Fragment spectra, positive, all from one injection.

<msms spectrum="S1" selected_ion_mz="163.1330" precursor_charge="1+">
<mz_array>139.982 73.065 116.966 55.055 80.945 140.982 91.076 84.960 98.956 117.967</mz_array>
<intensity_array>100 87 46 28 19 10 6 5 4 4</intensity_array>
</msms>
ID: The ion is C8H19O3+. Some main peaks are unassigned, so the spectrum may be mixed. RT = 1.5 min

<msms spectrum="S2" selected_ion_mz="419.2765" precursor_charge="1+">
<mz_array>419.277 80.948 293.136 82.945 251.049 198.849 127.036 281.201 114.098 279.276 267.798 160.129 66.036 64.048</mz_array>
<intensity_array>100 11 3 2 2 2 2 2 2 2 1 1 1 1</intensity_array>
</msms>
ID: Best ion formula, uncertain: C23H40NaO5+. This scan alone may not settle the call. RT = 4.8 min

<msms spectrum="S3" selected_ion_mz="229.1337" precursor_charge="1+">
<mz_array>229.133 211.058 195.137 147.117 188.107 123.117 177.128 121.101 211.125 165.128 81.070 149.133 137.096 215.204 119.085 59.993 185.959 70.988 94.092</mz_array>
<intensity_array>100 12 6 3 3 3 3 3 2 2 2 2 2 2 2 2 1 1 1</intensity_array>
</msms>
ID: Fragments with one fitting formula: 149.133 C11H17+, 147.117 C11H15+, 123.117 C9H15+, 121.101 C9H13+, 81.070 C6H9+. Formula: undetermined. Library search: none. RT = 2.9 min

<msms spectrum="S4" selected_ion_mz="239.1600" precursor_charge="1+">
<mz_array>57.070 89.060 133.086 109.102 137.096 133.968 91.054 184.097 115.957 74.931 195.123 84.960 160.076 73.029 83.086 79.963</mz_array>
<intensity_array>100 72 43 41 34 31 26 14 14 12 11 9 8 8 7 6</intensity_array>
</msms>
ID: Fragments with one fitting formula: 109.102 C8H13+, 89.060 C4H9O2+, 57.070 C4H9+. Often a marker: 89.060 (polyethylene glycol unit); isomers are possible. Formula: undetermined. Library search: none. RT = 3.6 min

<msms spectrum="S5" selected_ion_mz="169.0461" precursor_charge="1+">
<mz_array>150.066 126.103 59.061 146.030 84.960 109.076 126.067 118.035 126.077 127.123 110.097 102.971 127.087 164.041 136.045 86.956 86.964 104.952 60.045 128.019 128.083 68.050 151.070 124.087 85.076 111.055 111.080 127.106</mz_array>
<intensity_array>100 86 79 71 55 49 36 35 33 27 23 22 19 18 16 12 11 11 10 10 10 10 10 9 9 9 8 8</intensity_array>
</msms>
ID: Formula: undetermined. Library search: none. RT = 7.3 min

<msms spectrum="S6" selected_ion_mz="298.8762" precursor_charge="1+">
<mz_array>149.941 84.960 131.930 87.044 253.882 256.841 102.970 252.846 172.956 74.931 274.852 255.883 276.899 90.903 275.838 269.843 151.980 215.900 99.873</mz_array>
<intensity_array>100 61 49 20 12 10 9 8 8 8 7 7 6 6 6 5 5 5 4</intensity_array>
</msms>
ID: Reads as inorganic or metal-containing ion. Confidence 0.80. RT = 8.6 min

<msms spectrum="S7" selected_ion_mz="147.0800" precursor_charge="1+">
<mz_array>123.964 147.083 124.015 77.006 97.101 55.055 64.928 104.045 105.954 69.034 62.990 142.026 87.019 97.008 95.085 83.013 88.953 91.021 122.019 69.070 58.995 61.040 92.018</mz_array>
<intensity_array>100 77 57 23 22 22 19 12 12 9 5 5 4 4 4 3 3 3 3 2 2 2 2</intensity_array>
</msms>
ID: Fragments with one fitting formula: 97.101 C7H13+, 69.034 C4H5O+, 55.055 C4H7+. Formula: undetermined. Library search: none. RT = 3.8 min

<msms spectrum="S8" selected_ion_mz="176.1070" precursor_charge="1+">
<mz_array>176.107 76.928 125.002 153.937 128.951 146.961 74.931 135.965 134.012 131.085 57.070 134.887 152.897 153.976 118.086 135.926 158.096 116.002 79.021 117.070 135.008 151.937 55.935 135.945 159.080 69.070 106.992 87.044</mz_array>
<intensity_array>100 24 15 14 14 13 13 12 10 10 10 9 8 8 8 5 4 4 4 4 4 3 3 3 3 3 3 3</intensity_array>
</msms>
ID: Best ion formula, uncertain: C11H14NO+. Some main peaks are unassigned, so the spectrum may be mixed. RT = 3.0 min

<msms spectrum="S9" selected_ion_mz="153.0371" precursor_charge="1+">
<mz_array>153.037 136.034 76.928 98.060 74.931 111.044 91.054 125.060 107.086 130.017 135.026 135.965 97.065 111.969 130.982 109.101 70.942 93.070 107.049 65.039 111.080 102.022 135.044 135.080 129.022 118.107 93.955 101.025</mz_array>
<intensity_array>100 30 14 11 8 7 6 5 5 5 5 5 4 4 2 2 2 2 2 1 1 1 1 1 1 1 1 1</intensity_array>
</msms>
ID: The ion is C8H9OS+. RT = 1.4 min

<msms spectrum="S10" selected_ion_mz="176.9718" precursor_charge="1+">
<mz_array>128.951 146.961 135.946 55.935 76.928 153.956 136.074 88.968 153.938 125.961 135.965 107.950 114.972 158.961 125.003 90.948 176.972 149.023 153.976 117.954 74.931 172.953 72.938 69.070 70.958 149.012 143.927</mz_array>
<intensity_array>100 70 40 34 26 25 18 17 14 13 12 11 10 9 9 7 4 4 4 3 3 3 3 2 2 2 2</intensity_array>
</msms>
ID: Reads as inorganic or metal-containing ion. Confidence 0.80. RT = 1.1 min

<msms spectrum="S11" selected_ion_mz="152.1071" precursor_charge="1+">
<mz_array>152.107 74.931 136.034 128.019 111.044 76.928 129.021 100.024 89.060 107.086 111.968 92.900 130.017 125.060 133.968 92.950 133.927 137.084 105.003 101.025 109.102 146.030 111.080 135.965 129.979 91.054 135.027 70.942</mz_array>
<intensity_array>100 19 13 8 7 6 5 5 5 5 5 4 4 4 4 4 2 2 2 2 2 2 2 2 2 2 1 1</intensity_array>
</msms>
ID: The ion is C9H14NO+. This scan alone may not settle the call. RT = 1.5 min

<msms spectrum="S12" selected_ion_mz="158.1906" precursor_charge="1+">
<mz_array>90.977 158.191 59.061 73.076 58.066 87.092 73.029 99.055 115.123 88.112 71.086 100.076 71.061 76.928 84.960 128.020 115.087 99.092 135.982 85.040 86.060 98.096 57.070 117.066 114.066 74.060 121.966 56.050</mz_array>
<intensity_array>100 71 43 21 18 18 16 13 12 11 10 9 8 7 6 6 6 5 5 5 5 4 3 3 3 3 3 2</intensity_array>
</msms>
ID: Likely formula C10H23N ([M+H]+, ion C10H24N+). Some main peaks are unassigned, so the spectrum may be mixed. RT = 8.2 min

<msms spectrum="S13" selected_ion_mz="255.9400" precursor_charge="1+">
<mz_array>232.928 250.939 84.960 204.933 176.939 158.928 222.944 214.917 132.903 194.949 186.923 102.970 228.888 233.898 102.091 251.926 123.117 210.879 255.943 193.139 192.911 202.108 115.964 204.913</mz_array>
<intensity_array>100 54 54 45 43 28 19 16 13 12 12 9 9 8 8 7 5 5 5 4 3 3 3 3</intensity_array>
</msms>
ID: Reads as inorganic or metal-containing ion. Confidence 0.80. RT = 8.2 min

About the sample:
Source given for the study: environmental samples
Instrument: Q Exactive
Preparation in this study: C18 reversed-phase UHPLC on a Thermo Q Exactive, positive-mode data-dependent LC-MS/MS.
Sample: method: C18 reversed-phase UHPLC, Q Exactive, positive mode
Dataset: EMP 500 Metabolomics
MassIVE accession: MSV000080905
